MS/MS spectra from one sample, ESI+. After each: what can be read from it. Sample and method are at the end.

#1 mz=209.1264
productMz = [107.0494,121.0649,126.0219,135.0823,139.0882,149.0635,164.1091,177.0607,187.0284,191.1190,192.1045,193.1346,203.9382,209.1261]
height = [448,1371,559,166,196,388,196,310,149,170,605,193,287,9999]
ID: Composition C9H18N2NaO2+; not identified further. Another ion of the same compound would help confirm this. It comes off at 40 s.

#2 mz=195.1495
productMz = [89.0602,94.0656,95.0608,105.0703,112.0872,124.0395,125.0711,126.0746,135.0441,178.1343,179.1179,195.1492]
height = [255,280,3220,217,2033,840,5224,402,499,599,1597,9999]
assignment = ["","C6H8N+","C5H7N2+","C8H9+","","","C6H9N2O+","","","","C10H15N2O+","C11H19N2O+ precursor"]
ID: Tentative composition C11H19N2O+. Another ion of the same compound would help confirm this. (p = 0.69). It comes off at 40 s.

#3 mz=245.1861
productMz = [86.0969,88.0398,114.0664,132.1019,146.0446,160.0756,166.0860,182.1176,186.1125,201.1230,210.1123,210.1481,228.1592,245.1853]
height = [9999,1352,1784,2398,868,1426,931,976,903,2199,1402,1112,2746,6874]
assignment = ["C5H12N+","C3H6NO2+","","C6H14NO2+","","","","C10H16NO2+","C9H16NO3+","C9H17N2O3+","","","C12H22NO3+","C12H25N2O3+ precursor"]
ID: Likely formula C12H24N2O3 ([M+H]+, ion C12H25N2O3+). Likely class: Carboxylic acids and derivatives. (p = 0.75). It comes off at 41 s.
Possible structures for C12H24N2O3 [M+H]+ (probability): Leucylleucine, CC(C)CC(N)C(=O)NC(CC(C)C)C(=O)O, p=11%; H-Leu-Ile-OH, CCC(C)C(NC(=O)C(N)CC(C)C)C(=O)O, p=5%; none of these, p=84%

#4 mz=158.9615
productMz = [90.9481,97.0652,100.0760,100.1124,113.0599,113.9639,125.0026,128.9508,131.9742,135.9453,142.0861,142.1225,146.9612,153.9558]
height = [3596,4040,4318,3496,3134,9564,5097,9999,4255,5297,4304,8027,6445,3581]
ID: Likely inorganic or metal-containing ion. (p = 0.80). It comes off at 42 s.

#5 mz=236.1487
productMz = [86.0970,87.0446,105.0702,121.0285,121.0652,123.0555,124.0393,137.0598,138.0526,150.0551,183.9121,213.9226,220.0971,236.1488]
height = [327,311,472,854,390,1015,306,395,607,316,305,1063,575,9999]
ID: By mass alone: 105.0702 C8H9+, 87.0446 C4H7O2+, 86.0970 C5H12N+. Commonly read as 86.0970 (leucine or isoleucine immonium), though other structures fit. It comes off at 43 s.

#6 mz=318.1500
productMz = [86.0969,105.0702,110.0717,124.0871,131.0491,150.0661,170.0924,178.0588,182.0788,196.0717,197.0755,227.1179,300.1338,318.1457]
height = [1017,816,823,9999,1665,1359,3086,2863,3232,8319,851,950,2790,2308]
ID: By mass alone: 170.0924 C7H12N3O2+, 124.0871 C6H10N3+, 110.0717 C5H8N3+, 105.0702 C8H9+, 86.0969 C5H12N+. It comes off at 43 s.

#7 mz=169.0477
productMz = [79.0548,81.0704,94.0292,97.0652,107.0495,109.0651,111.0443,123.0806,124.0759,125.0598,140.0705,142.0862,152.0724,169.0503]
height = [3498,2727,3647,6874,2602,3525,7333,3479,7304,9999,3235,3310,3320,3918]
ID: By mass alone: 125.0598 C7H9O2+, 97.0652 C6H9O+, 94.0292 C5H4NO+. It comes off at 44 s.

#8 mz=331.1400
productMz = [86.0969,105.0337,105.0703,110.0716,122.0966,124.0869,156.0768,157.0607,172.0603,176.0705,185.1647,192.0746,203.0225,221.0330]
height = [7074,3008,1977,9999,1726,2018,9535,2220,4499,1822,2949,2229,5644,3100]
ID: By mass alone: 157.0607 C6H9N2O3+, 156.0768 C6H10N3O2+, 124.0869 C6H10N3+, 122.0966 C8H12N+, 110.0716 C5H8N3+, 105.0703 C8H9+, 86.0969 C5H12N+. Commonly read as 110.0716 (histidine immonium), 86.0969 (leucine or isoleucine immonium), though other structures fit. Tentative formulas, best first: C16H19N4O4+ (78% of fragment height). It comes off at 44 s.

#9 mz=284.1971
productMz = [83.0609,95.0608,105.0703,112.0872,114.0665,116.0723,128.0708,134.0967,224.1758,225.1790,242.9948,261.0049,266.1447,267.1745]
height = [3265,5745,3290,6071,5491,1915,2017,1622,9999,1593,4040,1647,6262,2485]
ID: Losses from the precursor: C2H4O2 to 224.1758. By mass alone: 134.0967 C9H12N+, 128.0708 C6H10NO2+, 114.0665 C4H8N3O+, 112.0872 C5H10N3+, 105.0703 C8H9+, 95.0608 C5H7N2+, 83.0609 C4H7N2+. It comes off at 45 s.

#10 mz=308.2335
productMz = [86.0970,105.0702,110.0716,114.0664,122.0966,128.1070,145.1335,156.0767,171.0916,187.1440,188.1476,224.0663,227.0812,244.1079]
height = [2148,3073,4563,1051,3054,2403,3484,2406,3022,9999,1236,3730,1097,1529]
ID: By mass alone: 156.0767 C6H10N3O2+, 128.1070 C7H14NO+, 122.0966 C8H12N+, 114.0664 C4H8N3O+, 110.0716 C5H8N3+, 105.0702 C8H9+, 86.0970 C5H12N+. Commonly read as 110.0716 (histidine immonium), 86.0970 (leucine or isoleucine immonium), though other structures fit. It comes off at 45 s.

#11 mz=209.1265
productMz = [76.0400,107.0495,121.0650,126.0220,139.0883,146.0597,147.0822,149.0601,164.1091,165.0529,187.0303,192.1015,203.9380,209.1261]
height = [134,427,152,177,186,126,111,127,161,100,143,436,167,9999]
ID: Composition C9H18N2NaO2+; not identified further. Another ion of the same compound would help confirm this. It comes off at 46 s.

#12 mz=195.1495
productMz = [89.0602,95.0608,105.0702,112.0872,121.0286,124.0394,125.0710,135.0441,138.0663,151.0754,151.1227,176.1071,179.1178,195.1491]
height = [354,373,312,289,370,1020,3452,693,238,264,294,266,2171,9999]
assignment = ["","C5H7N2+","C8H9+","","","","C6H9N2O+","","","","C9H15N2+","","C10H15N2O+","C11H19N2O+ precursor"]
ID: Tentative composition C11H19N2O+. Another ion of the same compound would help confirm this. (p = 0.50). It comes off at 46 s.

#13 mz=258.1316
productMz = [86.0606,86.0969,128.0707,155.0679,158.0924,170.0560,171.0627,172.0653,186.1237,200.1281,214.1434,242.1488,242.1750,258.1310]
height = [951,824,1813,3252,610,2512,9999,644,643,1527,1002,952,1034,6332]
assignment = ["C4H8NO+","C5H12N+","C6H10NO2+","C6H12NaO3+","","","C6H12NaO4+","","","C10H18NO3+","","","","C10H21NNaO5+ precursor"]
ID: Tentative composition C10H21NNaO5+. Another ion of the same compound would help confirm this. (p = 0.59). It comes off at 46 s.

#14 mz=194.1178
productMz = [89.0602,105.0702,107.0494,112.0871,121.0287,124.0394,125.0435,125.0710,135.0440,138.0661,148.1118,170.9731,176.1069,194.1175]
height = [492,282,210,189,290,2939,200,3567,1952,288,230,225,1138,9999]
assignment = ["","C8H9+","C7H7O+","","C7H5O2+","C6H6NO2+","","","C8H7O2+","","C10H14N+","","C11H14NO+","C11H16NO2+ precursor"]
ID: Likely formula C11H15NO2 ([M+H]+, ion C11H16NO2+). Likely class: Pyridines and derivatives. (p = 0.88). It comes off at 47 s.

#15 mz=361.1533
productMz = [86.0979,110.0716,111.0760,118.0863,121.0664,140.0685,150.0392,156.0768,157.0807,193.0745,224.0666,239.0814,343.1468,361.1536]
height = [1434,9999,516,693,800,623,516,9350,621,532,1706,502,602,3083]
assignment = ["","C5H8N3+","","C5H12NO2+","","","C4H8NO5+","C6H10N3O2+","","","C9H10N3O4+","C14H11N2O2+","","C17H21N4O5+ precursor"]
ID: Likely formula C17H20N4O5 ([M+H]+, ion C17H21N4O5+). (p = 0.75). It comes off at 47 s.

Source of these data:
Study organism: Homo sapiens
Instrument: Q Exactive
Preparation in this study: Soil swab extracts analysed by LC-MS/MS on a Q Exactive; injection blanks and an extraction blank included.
This injection: treatment: corpse decomposition; health: post rupture; material: soil beneath corpse left hip; time: 18 days since placement; setting: pine forest
Study: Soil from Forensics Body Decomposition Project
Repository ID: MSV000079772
